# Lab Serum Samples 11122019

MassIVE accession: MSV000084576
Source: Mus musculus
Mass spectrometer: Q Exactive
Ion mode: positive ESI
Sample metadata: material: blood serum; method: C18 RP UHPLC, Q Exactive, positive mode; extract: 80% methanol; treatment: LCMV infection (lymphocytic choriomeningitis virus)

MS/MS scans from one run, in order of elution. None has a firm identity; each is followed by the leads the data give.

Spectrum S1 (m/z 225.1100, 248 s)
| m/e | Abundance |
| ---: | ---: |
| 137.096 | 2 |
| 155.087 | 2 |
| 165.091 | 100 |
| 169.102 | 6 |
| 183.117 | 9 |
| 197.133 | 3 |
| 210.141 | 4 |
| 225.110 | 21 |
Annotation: Ion formula probably C10H18NaO4+. Estimated probability 0.50.
Peak formulas, by exact mass: m/z 165.091 C10H13O2+ (H5NaO2 lost); m/z 225.110 C10H18NaO4+ (precursor)

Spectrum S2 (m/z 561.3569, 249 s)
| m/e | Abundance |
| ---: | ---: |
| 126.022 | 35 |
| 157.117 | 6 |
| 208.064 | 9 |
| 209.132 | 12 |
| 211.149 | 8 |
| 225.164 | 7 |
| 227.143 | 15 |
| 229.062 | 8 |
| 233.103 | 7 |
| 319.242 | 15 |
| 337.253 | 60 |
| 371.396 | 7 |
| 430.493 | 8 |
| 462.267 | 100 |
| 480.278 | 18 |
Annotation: Ion C28H53N2O7S+, likely [M+NH4]+ of C28H49NO7S; structure open. Likely class: Steroids and steroid derivatives. Estimated probability 0.79.
Peak formulas, by exact mass: m/z 126.022 C2H8NO3S+; m/z 208.064 C7H14NO4S+; m/z 209.132 C8H21N2O2S+; m/z 211.149 C16H19+; m/z 225.164 C17H21+; m/z 227.143 C16H19O+; m/z 233.103 C10H17O6+; m/z 319.242 C16H35N2O2S+; m/z 337.253 C16H37N2O3S+; m/z 480.278 C26H42NO5S+ (C2H11NO2 lost)
Structure candidates for C28H49NO7S [M+NH4]+, most likely first: CCOC1CCC2(C)C(C1)CC(O)C1C2CC(O)C2(C)C(C(C)CCC(=O)NCCS(=O)(=O)O)CCC12 (in silico), p=0.07; CCOC1CC2CC(O)CCC2(C)C2CC(O)C3(C)C(C(C)CCC(=O)NCCS(=O)(=O)O)CCC3C12 (in silico), p=0.06; none of these, p=0.87

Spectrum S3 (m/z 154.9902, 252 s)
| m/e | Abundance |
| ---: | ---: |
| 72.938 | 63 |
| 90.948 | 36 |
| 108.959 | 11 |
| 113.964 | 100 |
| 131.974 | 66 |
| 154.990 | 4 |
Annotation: Likely inorganic or metal-containing ion. Estimated probability 0.80.
